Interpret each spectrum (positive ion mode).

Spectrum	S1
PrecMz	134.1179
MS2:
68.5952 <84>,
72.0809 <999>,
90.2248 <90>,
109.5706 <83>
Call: C6H16NO2+; most likely C6H15NO2 as [M+H]+. No structure assigned. This scan alone may not settle the call. Confidence 0.89. Retention 13.1 min. CE 30.
Candidates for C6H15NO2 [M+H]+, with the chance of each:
2-(2-(Dimethylamino)ethoxy)ethanol, CN(C)CCOCCO, p=0.07
2-[2-(ethylamino)ethoxy]ethanol, CCNCCOCCO, p=0.07
not listed, p=0.86
Assigned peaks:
72.0809 = C4H10N+ loss of C2H6O2

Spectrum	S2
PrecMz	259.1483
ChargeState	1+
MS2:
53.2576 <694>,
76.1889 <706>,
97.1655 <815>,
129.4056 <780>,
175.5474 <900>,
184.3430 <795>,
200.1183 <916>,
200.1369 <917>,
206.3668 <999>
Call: Reads as inorganic or metal-containing ion. This scan alone may not settle the call. Confidence 0.78. Retention 13.1 min. CE 30.

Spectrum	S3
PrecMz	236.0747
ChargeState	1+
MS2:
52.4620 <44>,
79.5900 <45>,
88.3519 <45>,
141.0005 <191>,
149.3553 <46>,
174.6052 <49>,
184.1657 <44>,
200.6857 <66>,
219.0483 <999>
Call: The ion is C12H14NO2S+. Confidence 0.96. Retention 13.1 min. CE 30.
Assigned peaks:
141.0005 = C6H5O2S+ loss of C6H9N
219.0483 = C12H11O2S+ loss of NH3

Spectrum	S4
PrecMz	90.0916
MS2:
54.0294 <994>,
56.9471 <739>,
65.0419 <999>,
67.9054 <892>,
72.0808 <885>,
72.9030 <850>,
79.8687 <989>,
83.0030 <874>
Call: C4H12NO+; most likely C4H11NO as [M+H]+. No structure assigned. Some main peaks are unassigned, so the spectrum may be mixed. Retention 13.1 min. CE 30.

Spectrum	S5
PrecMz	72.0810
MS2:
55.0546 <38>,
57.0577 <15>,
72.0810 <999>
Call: C4H10N+; most likely C4H9N as [M+H]+. No structure assigned. Confidence 0.92. Retention 13.1 min. CE 30.
Candidates, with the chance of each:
Pyrrolidine, C1CCNC1 as [M+H]+, p=0.25
1-amino-2-methylpropan-2-ol, CC(C)(O)CN as [M+H-H2O]+, p=0.05
not listed, p=0.70
Assigned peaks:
55.0546 = C4H7+ loss of NH3
72.0810 = C4H10N+ precursor

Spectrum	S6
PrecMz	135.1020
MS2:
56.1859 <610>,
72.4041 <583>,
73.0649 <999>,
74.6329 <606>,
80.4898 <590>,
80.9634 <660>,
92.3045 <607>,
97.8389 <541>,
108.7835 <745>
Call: The ion is C6H15O3+. This scan alone may not settle the call. Some main peaks are unassigned, so the spectrum may be mixed. Retention 13.2 min. CE 30.

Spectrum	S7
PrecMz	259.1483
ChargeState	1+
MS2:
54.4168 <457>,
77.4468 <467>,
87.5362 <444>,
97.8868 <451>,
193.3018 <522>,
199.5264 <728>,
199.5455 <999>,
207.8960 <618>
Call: Reads as inorganic or metal-containing ion. This scan alone may not settle the call. Confidence 0.78. Retention 13.2 min. CE 30.

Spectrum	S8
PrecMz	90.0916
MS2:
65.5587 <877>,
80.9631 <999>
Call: Best ion formula, uncertain: C4H12NO+. This scan alone may not settle the call. Some main peaks are unassigned, so the spectrum may be mixed. Retention 13.2 min. CE 30.

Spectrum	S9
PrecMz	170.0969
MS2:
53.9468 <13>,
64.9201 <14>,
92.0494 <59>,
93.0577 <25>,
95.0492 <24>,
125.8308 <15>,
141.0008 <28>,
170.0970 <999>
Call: The ion is C12H12N+. Retention 13.2 min. CE 30.

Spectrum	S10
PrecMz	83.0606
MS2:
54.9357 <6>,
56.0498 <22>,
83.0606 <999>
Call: C4H7N2+; most likely C4H6N2 as [M+H]+. No structure assigned. Confidence 0.74. Retention 13.2 min. CE 30.
Candidates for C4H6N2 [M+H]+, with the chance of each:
Fomepizole, Cc1cn[nH]c1, p=0.21
1-Methylimidazole, Cn1ccnc1, p=0.05
not listed, p=0.74
Assigned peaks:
56.0498 = C3H6N+ loss of HCN
83.0606 = C4H7N2+ precursor

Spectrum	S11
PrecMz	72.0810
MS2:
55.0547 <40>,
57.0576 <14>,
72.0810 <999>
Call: C4H10N+; most likely C4H9N as [M+H]+. No structure assigned. Confidence 0.92. Retention 13.2 min. CE 30.
Candidates, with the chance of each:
Pyrrolidine, C1CCNC1 as [M+H]+, p=0.25
1-amino-2-methylpropan-2-ol, CC(C)(O)CN as [M+H-H2O]+, p=0.05
not listed, p=0.70
Assigned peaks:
55.0547 = C4H7+ loss of NH3
72.0810 = C4H10N+ precursor

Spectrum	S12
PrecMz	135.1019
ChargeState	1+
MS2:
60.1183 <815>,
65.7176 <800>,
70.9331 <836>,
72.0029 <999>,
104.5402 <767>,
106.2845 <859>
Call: The ion is C6H15O3+. This scan alone may not settle the call. Some main peaks are unassigned, so the spectrum may be mixed. Retention 13.2 min. CE 30.

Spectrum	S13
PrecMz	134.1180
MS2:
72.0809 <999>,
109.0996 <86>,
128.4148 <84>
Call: C6H16NO2+; most likely C6H15NO2 as [M+H]+. No structure assigned. This scan alone may not settle the call. Confidence 0.89. Retention 13.2 min. CE 30.
Candidates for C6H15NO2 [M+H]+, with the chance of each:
2-(2-(Dimethylamino)ethoxy)ethanol, CN(C)CCOCCO, p=0.07
2-[2-(ethylamino)ethoxy]ethanol, CCNCCOCCO, p=0.07
not listed, p=0.86
Assigned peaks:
72.0809 = C4H10N+ loss of C2H6O2

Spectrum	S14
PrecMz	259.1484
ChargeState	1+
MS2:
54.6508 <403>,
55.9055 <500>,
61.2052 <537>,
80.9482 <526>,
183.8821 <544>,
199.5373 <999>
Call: Reads as inorganic or metal-containing ion. This scan alone may not settle the call. Confidence 0.78. Retention 13.2 min. CE 30.

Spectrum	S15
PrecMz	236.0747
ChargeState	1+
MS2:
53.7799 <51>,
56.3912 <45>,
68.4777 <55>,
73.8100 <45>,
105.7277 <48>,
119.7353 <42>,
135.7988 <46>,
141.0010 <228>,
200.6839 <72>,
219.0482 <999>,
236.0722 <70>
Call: C12H10O2S, seen as [M+NH4]+; assigned to Diphenylsulfone, O=S(=O)(c1ccccc1)c1ccccc1. Likely class: Benzene and substituted derivatives. Confidence 0.95. Retention 13.2 min. CE 30.
Candidates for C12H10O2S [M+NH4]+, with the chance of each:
Diphenylsulfone, O=S(=O)(c1ccccc1)c1ccccc1, p=0.95
not listed, p=0.05
Assigned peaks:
141.0010 = C6H5O2S+ (piece *S(=O)(=O)c1ccccc1)
219.0482 = C12H11O2S+ loss of NH3
236.0722 = C12H14NO2S+ precursor

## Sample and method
Organism: Homo sapiens
Acquired on: Thermo Q Exactive Plus Orbitrap
Material: jejunum lumen supernatant
Time: time point 19
Method: HILIC, positive mode
This injection: factor: Time point 19
Data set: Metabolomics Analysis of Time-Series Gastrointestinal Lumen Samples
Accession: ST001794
